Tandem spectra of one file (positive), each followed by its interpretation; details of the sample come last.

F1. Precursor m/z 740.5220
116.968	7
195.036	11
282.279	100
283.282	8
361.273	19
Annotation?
The ion is C41H75NO8P+. Retention 1010 s.

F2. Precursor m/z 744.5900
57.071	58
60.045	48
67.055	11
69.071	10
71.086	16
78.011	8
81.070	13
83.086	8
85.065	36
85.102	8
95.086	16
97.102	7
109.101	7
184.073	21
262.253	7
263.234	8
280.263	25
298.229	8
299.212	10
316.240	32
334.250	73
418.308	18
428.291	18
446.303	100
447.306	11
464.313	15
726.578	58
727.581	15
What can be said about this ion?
By mass alone: 109.101 C8H13+, 97.102 C7H13+, 95.086 C7H11+, 85.102 C6H13+, 85.065 C5H9O+, 83.086 C6H11+, 81.070 C6H9+, 71.086 C5H11+, 69.071 C5H9+, 67.055 C5H7+. No confident formula. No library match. Retention 1010 s.

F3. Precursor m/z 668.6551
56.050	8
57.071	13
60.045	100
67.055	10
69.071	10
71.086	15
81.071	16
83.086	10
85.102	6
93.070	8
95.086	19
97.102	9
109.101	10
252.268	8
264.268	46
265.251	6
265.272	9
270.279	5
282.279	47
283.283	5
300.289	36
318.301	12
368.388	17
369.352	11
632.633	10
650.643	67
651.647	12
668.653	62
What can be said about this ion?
By mass alone: 109.101 C8H13+, 97.102 C7H13+, 95.086 C7H11+, 93.070 C7H9+, 85.102 C6H13+, 83.086 C6H11+, 81.071 C6H9+, 71.086 C5H11+, 69.071 C5H9+, 67.055 C5H7+. No confident formula. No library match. Retention 1010 s.

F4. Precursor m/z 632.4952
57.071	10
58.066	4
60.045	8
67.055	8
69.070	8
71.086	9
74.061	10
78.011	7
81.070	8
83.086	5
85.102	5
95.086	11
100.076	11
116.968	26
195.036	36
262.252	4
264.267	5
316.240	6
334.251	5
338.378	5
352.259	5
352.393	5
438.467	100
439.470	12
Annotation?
By mass alone: 100.076 C5H10NO+, 95.086 C7H11+, 83.086 C6H11+, 81.070 C6H9+, 74.061 C3H8NO+, 71.086 C5H11+, 69.070 C5H9+, 67.055 C5H7+. No confident formula. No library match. Retention 1013 s.

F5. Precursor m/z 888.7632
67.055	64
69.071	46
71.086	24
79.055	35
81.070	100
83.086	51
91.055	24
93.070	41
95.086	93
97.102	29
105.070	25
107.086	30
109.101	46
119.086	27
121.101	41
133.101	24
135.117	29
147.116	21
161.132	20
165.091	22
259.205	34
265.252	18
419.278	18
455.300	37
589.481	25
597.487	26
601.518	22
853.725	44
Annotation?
Best ion formula, uncertain: C55H102NO7+. Retention 1014 s.
Annotated peaks: 67.055: C5H7+ | 69.071: C5H9+ | 71.086: C5H11+ | 79.055: C6H7+ | 81.070: C6H9+ | 83.086: C6H11+ | 91.055: C7H7+ | 93.070: C7H9+ | 95.086: C7H11+ | 97.102: C7H13+ | 105.070: C8H9+ | 107.086: C8H11+ | 109.101: C8H13+ | 119.086: C9H11+ | 121.101: C9H13+ | 133.101: C10H13+ | 135.117: C10H15+ | 147.116: C11H15+ | 161.132: C12H17+ | 165.091: C10H13O2+ | 265.252: C18H33O+ | 455.300: C25H43O7+

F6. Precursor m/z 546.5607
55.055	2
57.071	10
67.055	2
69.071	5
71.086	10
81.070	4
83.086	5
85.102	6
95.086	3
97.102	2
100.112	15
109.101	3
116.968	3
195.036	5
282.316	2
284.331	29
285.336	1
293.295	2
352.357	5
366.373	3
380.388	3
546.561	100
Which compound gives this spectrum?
Ion C37H72NO+, likely [M+H]+ of C37H71NO; structure open. Retention 1015 s.
Annotated peaks: 55.055: C4H7+ | 57.071: C4H9+ | 67.055: C5H7+ | 69.071: C5H9+ | 71.086: C5H11+ | 81.070: C6H9+ | 83.086: C6H11+ | 85.102: C6H13+ | 95.086: C7H11+ | 97.102: C7H13+ | 100.112: C6H14N+ | 109.101: C8H13+ | 282.316: C19H40N+ | 352.357: C23H46NO+ | 366.373: C24H48NO+ | 380.388: C25H50NO+ | 546.561: precursor

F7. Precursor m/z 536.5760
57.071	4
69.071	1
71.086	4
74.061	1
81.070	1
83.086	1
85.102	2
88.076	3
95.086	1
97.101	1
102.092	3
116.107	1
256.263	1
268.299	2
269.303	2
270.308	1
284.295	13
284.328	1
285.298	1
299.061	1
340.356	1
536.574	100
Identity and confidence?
By mass alone: 116.107 C6H14NO+, 102.092 C5H12NO+, 97.101 C7H13+, 88.076 C4H10NO+, 85.102 C6H13+, 83.086 C6H11+, 74.061 C3H8NO+, 71.086 C5H11+, 69.071 C5H9+. No confident formula. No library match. Retention 1016 s.

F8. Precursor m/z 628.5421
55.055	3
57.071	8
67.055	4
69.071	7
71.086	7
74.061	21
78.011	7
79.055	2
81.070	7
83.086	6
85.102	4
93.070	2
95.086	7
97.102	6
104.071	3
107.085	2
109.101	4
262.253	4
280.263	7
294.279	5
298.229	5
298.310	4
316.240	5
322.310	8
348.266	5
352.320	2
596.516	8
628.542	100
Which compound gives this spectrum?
By mass alone: 109.101 C8H13+, 107.085 C8H11+, 104.071 C4H10NO2+, 97.102 C7H13+, 95.086 C7H11+, 93.070 C7H9+, 85.102 C6H13+, 83.086 C6H11+, 81.070 C6H9+, 79.055 C6H7+, 74.061 C3H8NO+, 71.086 C5H11+, 69.071 C5H9+, 67.055 C5H7+. Tentative formulas, best first: C37H75NO4P+ (score 0.22, explains 81%). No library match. Retention 1016 s.

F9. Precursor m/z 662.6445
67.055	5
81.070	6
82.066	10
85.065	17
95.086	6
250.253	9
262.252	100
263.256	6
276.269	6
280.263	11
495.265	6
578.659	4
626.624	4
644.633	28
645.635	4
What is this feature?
The ion is C43H84NO3+. Retention 1017 s.

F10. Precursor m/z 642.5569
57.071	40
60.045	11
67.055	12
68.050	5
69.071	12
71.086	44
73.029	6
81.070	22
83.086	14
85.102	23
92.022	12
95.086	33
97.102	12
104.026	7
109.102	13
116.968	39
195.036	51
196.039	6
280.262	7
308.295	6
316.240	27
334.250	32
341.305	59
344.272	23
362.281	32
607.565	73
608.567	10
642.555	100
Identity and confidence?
By mass alone: 109.102 C8H13+, 97.102 C7H13+, 95.086 C7H11+, 85.102 C6H13+, 83.086 C6H11+, 81.070 C6H9+, 73.029 C3H5O2+, 71.086 C5H11+, 69.071 C5H9+, 67.055 C5H7+. No confident formula. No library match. Retention 1017 s.

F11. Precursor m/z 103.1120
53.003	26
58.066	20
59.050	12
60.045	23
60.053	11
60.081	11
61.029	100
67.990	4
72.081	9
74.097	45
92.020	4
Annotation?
By mass alone: 74.097 C4H12N+, 72.081 C4H10N+, 60.081 C3H10N+. No confident formula. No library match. Retention 1017 s.

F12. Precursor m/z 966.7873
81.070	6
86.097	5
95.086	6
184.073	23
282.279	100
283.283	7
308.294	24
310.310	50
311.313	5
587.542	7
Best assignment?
Best ion formula, uncertain: C57H109NO8P+. Retention 1018 s.

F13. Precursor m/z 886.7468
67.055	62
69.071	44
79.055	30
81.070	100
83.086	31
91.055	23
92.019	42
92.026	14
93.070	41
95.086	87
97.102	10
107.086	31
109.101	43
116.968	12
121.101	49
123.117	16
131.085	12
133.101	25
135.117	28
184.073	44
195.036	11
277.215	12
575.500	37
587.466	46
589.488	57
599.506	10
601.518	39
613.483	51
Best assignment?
By mass alone: 135.117 C10H15+, 133.101 C10H13+, 123.117 C9H15+, 121.101 C9H13+, 109.101 C8H13+, 107.086 C8H11+, 97.102 C7H13+, 95.086 C7H11+, 93.070 C7H9+, 91.055 C7H7+, 83.086 C6H11+, 81.070 C6H9+, 79.055 C6H7+, 69.071 C5H9+, 67.055 C5H7+. Often a marker: 91.055 (benzyl or tropylium); isomers are possible. No confident formula. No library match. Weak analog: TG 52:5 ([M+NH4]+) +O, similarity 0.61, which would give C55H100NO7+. Retention 1018 s.

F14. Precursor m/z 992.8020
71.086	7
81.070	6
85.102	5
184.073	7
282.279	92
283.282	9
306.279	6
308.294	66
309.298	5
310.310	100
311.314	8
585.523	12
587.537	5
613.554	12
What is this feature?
By mass alone: 85.102 C6H13+, 81.070 C6H9+, 71.086 C5H11+. No confident formula. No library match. Retention 1020 s.

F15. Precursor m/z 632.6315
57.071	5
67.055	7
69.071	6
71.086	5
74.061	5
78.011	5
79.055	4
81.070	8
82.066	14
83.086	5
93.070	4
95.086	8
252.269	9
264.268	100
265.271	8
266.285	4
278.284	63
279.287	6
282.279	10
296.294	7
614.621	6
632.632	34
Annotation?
The ion is C42H82NO2+. Retention 1020 s.

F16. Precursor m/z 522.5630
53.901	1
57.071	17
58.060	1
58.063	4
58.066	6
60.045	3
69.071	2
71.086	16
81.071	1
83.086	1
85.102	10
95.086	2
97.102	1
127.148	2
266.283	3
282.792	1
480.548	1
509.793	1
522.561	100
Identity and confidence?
By mass alone: 127.148 C9H19+, 97.102 C7H13+, 95.086 C7H11+, 85.102 C6H13+, 71.086 C5H11+, 58.066 C3H8N+. No confident formula. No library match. Retention 1021 s.

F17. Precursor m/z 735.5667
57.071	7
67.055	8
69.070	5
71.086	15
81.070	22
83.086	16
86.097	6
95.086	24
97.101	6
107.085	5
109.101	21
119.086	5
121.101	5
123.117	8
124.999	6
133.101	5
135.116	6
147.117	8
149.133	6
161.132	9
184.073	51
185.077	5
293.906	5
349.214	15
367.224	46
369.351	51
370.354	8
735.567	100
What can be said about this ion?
By mass alone: 149.133 C11H17+, 147.117 C11H15+, 133.101 C10H13+, 123.117 C9H15+, 121.101 C9H13+, 119.086 C9H11+, 109.101 C8H13+, 107.085 C8H11+, 97.101 C7H13+, 95.086 C7H11+, 86.097 C5H12N+, 83.086 C6H11+, 81.070 C6H9+, 71.086 C5H11+, 69.070 C5H9+, 67.055 C5H7+, 57.071 C4H9+. No confident formula. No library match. Retention 1022 s.

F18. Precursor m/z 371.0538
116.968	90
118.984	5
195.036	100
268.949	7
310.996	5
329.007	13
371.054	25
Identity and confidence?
Likely metal adduct ion. Retention 1022 s.

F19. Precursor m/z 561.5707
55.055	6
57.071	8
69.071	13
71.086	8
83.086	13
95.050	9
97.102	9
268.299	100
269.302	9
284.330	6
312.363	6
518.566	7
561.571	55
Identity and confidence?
Best ion formula, uncertain: C37H73N2O+. Retention 1023 s.

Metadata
Source: Homo sapiens
Acquired on: Q-Exactive MS
Study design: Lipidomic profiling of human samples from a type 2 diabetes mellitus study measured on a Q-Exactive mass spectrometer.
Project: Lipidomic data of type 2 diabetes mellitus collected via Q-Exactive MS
